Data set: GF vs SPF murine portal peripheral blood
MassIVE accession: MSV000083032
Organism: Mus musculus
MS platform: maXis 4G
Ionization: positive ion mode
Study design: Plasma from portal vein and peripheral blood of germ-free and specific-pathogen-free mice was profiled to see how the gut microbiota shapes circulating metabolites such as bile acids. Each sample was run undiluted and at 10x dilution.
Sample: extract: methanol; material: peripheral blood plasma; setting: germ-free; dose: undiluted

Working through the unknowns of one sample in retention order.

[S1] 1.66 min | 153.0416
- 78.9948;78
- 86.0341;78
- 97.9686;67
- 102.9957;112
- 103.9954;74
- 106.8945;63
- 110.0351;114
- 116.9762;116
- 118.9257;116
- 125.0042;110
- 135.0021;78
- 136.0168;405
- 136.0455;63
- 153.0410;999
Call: Losses from the precursor: NH3 to 136.0168. By mass alone: 110.0351 C4H4N3O+.

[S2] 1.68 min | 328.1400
- 117.0699;112 C9H9+
- 120.0790;130
- 132.0823;189 C9H10N+
- 161.0649;120
- 166.0882;158 C9H12NO2+
- 178.0813;214
- 182.9979;173
- 264.1215;487
- 271.9001;117
- 292.1172;477
- 295.0418;120
- 310.1309;999 C15H20NO6+ (H2O lost)
- 311.1260;227
- 326.0169;199
Call: Tentative composition C15H22NO7+. Confidence 0.52.

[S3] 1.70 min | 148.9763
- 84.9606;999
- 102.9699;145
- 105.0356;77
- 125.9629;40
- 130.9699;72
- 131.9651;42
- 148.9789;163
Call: Probably not a sample metabolite as such: iron adduct ion, FeC2H7NO3+. Confidence 0.96.

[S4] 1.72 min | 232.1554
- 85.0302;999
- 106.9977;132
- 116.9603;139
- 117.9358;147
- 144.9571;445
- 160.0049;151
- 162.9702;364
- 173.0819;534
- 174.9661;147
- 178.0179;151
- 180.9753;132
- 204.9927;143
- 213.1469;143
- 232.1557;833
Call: Tentative composition C11H22NO4+. A better scan would help confirm this. Some main peaks are unassigned, so the spectrum may be mixed.

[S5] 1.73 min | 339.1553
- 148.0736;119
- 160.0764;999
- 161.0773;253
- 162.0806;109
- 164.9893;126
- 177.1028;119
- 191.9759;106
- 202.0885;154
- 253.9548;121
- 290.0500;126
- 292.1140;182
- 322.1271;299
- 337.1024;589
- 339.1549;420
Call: Tentative composition C16H23N2O6+.

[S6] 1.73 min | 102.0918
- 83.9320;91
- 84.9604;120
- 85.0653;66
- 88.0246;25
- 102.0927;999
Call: Tentative composition C5H12NO+. A better scan would help confirm this.

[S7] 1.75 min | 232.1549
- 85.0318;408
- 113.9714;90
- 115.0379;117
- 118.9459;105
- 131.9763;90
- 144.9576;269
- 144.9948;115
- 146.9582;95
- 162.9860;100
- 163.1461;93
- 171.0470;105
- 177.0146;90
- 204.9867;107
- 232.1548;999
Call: Tentative composition C11H22NO4+. A better scan would help confirm this.

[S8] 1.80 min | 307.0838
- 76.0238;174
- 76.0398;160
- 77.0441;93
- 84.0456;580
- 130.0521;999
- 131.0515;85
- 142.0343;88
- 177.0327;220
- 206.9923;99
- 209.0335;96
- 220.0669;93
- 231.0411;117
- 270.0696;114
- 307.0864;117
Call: By mass alone: 84.0456 C4H6NO+, 76.0398 C2H6NO2+.

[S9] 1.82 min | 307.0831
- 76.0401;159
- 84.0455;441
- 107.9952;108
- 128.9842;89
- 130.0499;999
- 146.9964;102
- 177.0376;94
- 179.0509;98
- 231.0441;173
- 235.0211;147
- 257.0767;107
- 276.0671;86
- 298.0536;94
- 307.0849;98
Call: By mass alone: 84.0455 C4H6NO+, 76.0401 C2H6NO2+.

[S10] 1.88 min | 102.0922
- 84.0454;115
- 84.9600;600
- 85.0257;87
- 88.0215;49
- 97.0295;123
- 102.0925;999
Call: Not annotated.

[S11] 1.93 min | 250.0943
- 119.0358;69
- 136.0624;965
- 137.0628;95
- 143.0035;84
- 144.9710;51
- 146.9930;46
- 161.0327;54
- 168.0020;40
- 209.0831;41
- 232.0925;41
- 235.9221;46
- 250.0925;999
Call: By mass alone: 136.0624 C5H6N5+, 119.0358 C5H3N4+.

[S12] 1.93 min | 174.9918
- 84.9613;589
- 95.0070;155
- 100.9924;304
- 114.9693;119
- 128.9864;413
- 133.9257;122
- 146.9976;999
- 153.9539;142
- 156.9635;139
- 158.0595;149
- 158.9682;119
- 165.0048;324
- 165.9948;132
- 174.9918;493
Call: Probably not a sample metabolite as such: calcium adduct ion, CaC4H7O5+. A better scan would help confirm this. Confidence 0.81.

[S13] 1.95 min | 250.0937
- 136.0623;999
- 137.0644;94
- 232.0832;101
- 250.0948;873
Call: Unassigned.

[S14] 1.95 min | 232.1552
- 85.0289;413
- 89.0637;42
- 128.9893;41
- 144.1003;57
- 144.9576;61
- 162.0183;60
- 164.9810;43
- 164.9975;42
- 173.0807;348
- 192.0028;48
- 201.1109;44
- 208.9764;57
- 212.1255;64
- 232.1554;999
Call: Tentative composition C11H22NO4+.

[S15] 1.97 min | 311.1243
- 119.0474;125
- 131.0071;159
- 136.0643;999 C7H8N2O+•
- 137.0663;98
- 165.0552;93 C9H9O3+
- 182.0819;384 C9H12NO3+
- 191.0273;95
- 195.0496;106
- 210.0438;125
- 250.0954;230 C12H14N2O4+•
- 251.0864;98
- 255.0082;117
- 262.9785;101
- 282.1286;93
Call: Tentatively Glutamyltyrosine, NC(CCC(=O)NC(Cc1ccc(O)cc1)C(=O)O)C(=O)O or a related isomer (C14H18N2O6, [M+H]+). A better scan would help confirm this. Confidence 0.67.
Possible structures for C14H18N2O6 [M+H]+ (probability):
- 0.32 Glutamyltyrosine, NC(CCC(=O)NC(Cc1ccc(O)cc1)C(=O)O)C(=O)O
- 0.08 alpha-Glutamyl-Tyrosine, NC(CCC(=O)O)C(=O)NC(Cc1ccc(O)cc1)C(=O)O
- 0.60 none of these

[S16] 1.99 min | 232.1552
- 85.0290;486 C4H5O2+
- 171.9711;22
- 173.0828;127
- 190.9668;30
- 232.1560;999 precursor
Call: Composition C11H22NO4+; not identified further. Class: Fatty Acyls. A better scan would help confirm this. Confidence 0.98.

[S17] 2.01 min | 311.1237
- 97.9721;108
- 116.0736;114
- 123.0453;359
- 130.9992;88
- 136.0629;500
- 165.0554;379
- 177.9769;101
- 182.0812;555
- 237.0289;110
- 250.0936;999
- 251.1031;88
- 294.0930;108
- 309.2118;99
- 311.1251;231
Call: Tentative composition C14H19N2O6+.

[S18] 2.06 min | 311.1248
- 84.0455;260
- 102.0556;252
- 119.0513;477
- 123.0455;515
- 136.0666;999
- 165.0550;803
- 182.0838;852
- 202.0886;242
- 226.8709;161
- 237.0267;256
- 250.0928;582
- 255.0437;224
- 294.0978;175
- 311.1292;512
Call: Losses from the precursor: C5H7NO3 to 182.0838. By mass alone: 102.0556 C4H8NO2+, 84.0455 C4H6NO+.

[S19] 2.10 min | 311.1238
- 84.0458;346 C4H6NO+
- 119.0507;154 C8H7O+
- 123.0446;238 C7H7O2+
- 130.0553;108
- 131.0070;154
- 136.0743;999
- 165.0554;321 C9H9O3+
- 166.0553;135
- 182.0830;979 C9H12NO3+
- 202.0890;105
- 250.0931;525
- 255.0466;103
- 294.1039;110
- 311.1213;337
Call: [M+H]+ of C14H18N2O6; probably Glutamyltyrosine, NC(CCC(=O)NC(Cc1ccc(O)cc1)C(=O)O)C(=O)O or a near isomer. Class: Carboxylic acids and derivatives. A better scan would help confirm this. Confidence 0.71.
Possible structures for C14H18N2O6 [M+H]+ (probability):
- 0.30 Glutamyltyrosine, NC(CCC(=O)NC(Cc1ccc(O)cc1)C(=O)O)C(=O)O
- 0.07 alpha-Glutamyl-Tyrosine, NC(CCC(=O)O)C(=O)NC(Cc1ccc(O)cc1)C(=O)O
- 0.06 tyrosylglutamic acid, NC(Cc1ccc(O)cc1)C(=O)NC(CCC(=O)O)C(=O)O
- 0.04 NC(CCC(=O)NC(Cc1cccc(O)c1)C(=O)O)C(=O)O (in silico)
- 0.53 none of these

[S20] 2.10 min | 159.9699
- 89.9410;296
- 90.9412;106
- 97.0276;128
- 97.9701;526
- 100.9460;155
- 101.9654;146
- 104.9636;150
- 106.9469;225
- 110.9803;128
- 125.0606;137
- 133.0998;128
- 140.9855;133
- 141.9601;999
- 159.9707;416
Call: Tentative composition C4H2NO4S+.

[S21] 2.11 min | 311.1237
- 84.0446;160 C4H6NO+
- 107.0525;144
- 119.0500;235 C8H7O+
- 130.0506;333 C5H8NO3+
- 136.0646;999 C7H8N2O+•
- 165.0549;522 C9H9O3+
- 182.0831;819 C9H12NO3+
- 183.0875;271
- 185.0112;150
- 237.0234;219
- 250.0956;578 C12H14N2O4+•
- 255.0416;160
- 278.0669;147
- 311.1244;542 precursor
Call: Tentatively Glutamyltyrosine, NC(CCC(=O)NC(Cc1ccc(O)cc1)C(=O)O)C(=O)O or a related isomer (C14H18N2O6, [M+H]+). Confidence 0.56.
Possible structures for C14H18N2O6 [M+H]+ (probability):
- 0.24 Glutamyltyrosine, NC(CCC(=O)NC(Cc1ccc(O)cc1)C(=O)O)C(=O)O
- 0.04 alpha-Glutamyl-Tyrosine, NC(CCC(=O)O)C(=O)NC(Cc1ccc(O)cc1)C(=O)O
- 0.72 none of these

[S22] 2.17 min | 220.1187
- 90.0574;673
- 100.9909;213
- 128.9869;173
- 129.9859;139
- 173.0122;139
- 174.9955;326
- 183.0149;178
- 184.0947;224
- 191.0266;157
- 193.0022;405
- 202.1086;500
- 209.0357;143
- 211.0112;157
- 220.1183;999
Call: Composition C9H18NO5+; not identified further. A better scan would help confirm this. Some main peaks are unassigned, so the spectrum may be mixed.

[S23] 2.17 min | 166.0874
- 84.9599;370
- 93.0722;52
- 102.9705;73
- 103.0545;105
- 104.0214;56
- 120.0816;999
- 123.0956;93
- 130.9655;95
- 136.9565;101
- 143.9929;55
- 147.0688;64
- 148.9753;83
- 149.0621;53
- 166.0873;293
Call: Losses from the precursor: CH2O2 to 120.0816. By mass alone: 120.0816 C8H10N+, 103.0545 C8H7+.

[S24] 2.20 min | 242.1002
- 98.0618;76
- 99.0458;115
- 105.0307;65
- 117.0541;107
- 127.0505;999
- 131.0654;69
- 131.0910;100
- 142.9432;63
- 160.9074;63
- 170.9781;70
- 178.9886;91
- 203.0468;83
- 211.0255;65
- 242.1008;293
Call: Composition C9H17NNaO5+; not identified further. This ion alone may not settle the call.

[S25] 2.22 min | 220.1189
- 90.0557;643 C3H8NO2+
- 91.0596;66
- 100.0400;63 C4H6NO2+
- 116.0369;173
- 124.0769;136 C7H10NO+ (C2H8O4 lost)
- 142.0885;106
- 146.0630;85
- 146.9970;110
- 174.9908;128
- 184.0980;186 C9H14NO3+ (2 H2O lost)
- 185.1034;64
- 193.0040;160
- 202.1083;366 C9H16NO4+ (H2O lost)
- 220.1192;999 precursor
Call: Composition C9H18NO5+; not identified further. A better scan would help confirm this. Confidence 0.94.
Possible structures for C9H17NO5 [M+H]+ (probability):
- 0.30 pantothenic acid, CC(C)(CO)C(O)C(=O)NCCC(=O)O
- 0.70 none of these

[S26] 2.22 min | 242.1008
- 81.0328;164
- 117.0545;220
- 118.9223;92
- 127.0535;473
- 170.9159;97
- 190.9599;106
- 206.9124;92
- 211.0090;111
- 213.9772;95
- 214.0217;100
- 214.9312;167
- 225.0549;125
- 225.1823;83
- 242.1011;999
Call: Tentative composition C9H17NNaO5+. This ion alone may not settle the call.

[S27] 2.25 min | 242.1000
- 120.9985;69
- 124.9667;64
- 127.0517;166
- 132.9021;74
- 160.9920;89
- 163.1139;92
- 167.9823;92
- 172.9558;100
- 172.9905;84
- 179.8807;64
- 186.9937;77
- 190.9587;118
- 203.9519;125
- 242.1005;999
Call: Composition C9H17NNaO5+; not identified further. This ion alone may not settle the call.

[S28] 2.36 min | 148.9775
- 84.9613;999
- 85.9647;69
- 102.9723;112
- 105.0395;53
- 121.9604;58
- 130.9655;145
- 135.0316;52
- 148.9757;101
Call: Probably not a sample metabolite as such: iron adduct ion, FeC2H7NO3+. Confidence 0.96.

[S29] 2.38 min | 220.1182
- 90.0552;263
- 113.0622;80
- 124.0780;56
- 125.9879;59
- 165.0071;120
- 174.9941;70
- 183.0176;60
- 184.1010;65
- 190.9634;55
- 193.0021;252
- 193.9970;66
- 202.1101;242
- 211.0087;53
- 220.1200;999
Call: Tentatively pantothenic acid, CC(C)(CO)C(O)C(=O)NCCC(=O)O (C9H17NO5, [M+H]+).
